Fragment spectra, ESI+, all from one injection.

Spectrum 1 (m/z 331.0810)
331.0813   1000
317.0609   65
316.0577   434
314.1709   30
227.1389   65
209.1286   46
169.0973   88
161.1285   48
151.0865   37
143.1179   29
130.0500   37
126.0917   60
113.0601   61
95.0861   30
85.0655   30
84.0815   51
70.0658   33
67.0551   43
Small ions: 169.0973 C8H13N2O2+, 143.1179 C7H15N2O+, 130.0500 C5H8NO3+, 126.0917 C7H12NO+, 113.0601 C6H9O2+, 95.0861 C7H11+, 85.0655 C5H9O+, 84.0815 C5H10N+. Formula: undetermined. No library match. RT 2.6 min.

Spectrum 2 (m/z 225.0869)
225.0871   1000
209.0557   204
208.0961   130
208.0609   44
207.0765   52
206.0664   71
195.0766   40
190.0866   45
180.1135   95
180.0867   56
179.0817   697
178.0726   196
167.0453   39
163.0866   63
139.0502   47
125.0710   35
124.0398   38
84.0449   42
Ion C10H13N2O4+, likely [M+H]+ of C10H12N2O4; structure open. (p = 0.78). RT 2.6 min.
Annotated peaks: m/z 225.0871 C10H13N2O4+ (precursor) | m/z 209.0557 C9H9N2O4+ (loss of CH4) | m/z 208.0609 C10H10NO4+ (loss of NH3) | m/z 207.0765 C10H11N2O3+ (loss of H2O) | m/z 195.0766 C9H11N2O3+ (loss of CH2O) | m/z 179.0817 C9H11N2O2+ (loss of CH2O2) | m/z 167.0453 C7H7N2O3+ (loss of C3H6O) | m/z 163.0866 C9H11N2O+ (loss of CH2O3) | m/z 139.0502 C6H7N2O2+ (loss of C4H6O2) | m/z 125.0710 C6H9N2O+ | m/z 124.0398 C6H6NO2+ | m/z 84.0449 C4H6NO+

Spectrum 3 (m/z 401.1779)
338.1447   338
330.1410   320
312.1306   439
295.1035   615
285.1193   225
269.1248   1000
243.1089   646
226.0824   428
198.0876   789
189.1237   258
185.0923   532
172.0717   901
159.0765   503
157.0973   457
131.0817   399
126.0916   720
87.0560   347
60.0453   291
Small ions: 159.0765 C6H11N2O3+, 157.0973 C7H13N2O2+, 131.0817 C5H11N2O2+, 126.0916 C7H12NO+, 87.0560 C3H7N2O+. Formula: undetermined. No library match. RT 2.6 min.

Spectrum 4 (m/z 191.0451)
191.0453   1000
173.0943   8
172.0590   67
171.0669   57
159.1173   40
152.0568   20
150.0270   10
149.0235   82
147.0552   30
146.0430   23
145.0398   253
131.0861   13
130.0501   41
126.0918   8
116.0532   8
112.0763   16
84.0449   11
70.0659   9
Ion C9H7N2O3+, likely [M+H]+ of C9H6N2O3; structure open. (p = 0.85). RT 2.6 min.
Annotated peaks: m/z 191.0453 C9H7N2O3+ (precursor) | m/z 149.0235 C8H5O3+ (loss of CH2N2) | m/z 147.0552 C8H7N2O+ (loss of CO2) | m/z 145.0398 C8H5N2O+ (loss of CH2O2)

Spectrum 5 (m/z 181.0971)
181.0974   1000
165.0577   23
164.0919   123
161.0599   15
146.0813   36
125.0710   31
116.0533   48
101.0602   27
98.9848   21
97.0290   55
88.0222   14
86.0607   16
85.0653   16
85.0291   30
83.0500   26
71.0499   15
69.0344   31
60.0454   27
Tentative composition C9H13N2O2+. (p = 0.63). RT 2.7 min.
Annotated peaks: m/z 181.0974 C9H13N2O2+ (precursor) | m/z 125.0710 C6H9N2O+ (loss of C3H4O) | m/z 101.0602 C5H9O2+ (loss of C4H4N2) | m/z 97.0290 C5H5O2+ (loss of C4H8N2) | m/z 86.0607 C4H8NO+ (loss of C5H5NO) | m/z 85.0653 C5H9O+ (loss of C4H4N2O) | m/z 85.0291 C4H5O2+ (loss of C5H8N2) | m/z 83.0500 C5H7O+ (loss of C4H6N2O) | m/z 71.0499 C4H7O+ | m/z 69.0344 C4H5O+ | m/z 60.0454 C2H6NO+

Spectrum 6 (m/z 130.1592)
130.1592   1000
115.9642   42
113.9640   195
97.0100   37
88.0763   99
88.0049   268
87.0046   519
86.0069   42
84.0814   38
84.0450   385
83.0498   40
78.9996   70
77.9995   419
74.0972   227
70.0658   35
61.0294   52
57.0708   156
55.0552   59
Tentative composition C8H20N+. A better scan would help confirm this. RT 2.7 min.

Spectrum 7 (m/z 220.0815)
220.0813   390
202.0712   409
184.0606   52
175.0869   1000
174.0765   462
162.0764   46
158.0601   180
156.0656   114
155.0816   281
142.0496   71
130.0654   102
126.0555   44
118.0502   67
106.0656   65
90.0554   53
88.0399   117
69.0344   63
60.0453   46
Ion formula C8H14NO6+; adduct and structure open. RT 2.7 min.

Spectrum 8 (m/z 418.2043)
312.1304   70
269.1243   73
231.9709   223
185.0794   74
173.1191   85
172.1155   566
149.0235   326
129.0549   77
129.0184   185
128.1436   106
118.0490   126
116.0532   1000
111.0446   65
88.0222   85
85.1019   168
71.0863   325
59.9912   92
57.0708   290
Small ions: 149.0235 C8H5O3+, 129.0549 C6H9O3+, 129.0184 C5H5O4+, 128.1436 C8H18N+, 111.0446 C6H7O2+, 85.1019 C6H13+. Candidate ion formulas, none certain: C23H32NO4S+ 0.19. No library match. RT 2.7 min.

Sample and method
Species: Streptomyces nojiriensis
MS platform: Q Exactive HF
Genome: CP071139
Genotype: wild type
Material: culture extract
Strain: JCM 3382
Project: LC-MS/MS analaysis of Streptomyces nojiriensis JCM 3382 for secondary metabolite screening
